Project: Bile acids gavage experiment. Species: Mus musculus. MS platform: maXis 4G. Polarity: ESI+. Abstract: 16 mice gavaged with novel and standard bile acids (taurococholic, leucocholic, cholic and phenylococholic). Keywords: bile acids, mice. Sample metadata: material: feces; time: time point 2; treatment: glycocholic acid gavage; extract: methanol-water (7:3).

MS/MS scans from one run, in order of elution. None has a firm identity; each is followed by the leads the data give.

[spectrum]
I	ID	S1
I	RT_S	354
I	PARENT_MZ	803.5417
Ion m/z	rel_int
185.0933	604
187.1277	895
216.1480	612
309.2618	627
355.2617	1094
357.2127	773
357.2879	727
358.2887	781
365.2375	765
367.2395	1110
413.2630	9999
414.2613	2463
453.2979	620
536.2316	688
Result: Tentative composition C48H76NaO8+.

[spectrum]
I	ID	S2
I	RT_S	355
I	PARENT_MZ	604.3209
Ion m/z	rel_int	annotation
123.1215	414
124.0481	651
135.1208	467
180.1052	641
214.0486	9999
215.0476	1084	C14H8NaO+
230.0408	1238
237.1082	448
295.1611	453
395.1403	424
413.2637	935	C24H38NaO4+ loss of C10H9NO3
554.3088	458
601.2980	458
604.3175	4250
Result: C34H47NNaO7+; most likely C34H47NO7 as [M+Na]+. No structure assigned. Another ion of the same compound would help confirm this.

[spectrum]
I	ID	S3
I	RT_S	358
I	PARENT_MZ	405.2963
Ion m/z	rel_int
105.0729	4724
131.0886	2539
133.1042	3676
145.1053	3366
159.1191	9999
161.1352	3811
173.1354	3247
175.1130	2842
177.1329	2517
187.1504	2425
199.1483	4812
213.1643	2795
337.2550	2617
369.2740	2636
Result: The ion is C25H41O4+. Much of the strong signal is not assigned to this ion.

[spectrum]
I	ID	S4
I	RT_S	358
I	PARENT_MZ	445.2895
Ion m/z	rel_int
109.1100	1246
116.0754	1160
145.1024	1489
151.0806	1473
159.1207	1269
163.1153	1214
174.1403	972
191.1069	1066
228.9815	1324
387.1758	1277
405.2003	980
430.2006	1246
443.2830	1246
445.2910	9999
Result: Tentative composition C25H42NaO5+. Another ion of the same compound would help confirm this.

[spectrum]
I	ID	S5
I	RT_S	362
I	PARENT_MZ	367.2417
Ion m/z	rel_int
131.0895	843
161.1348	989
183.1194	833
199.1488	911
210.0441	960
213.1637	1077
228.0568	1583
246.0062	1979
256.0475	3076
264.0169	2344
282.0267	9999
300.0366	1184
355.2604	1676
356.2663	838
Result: Unknown.

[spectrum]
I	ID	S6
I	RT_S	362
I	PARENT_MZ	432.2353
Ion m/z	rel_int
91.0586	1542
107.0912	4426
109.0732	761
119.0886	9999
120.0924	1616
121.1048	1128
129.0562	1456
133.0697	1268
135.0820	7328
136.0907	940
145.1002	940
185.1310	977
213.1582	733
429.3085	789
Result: Tentative composition C24H34NO6+. A better scan would help confirm this. Much of the strong signal is not assigned to this ion.

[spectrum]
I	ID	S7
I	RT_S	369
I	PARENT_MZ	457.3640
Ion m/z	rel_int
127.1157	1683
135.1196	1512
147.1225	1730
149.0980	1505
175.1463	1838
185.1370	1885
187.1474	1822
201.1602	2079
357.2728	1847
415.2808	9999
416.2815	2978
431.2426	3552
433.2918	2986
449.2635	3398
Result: The ion is C30H49O3+. Much of the strong signal is not assigned to this ion.

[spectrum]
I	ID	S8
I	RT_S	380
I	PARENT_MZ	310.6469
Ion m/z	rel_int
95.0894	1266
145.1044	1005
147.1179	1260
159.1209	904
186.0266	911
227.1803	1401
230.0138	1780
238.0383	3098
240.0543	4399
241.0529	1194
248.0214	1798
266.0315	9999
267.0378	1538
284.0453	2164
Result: No annotation.
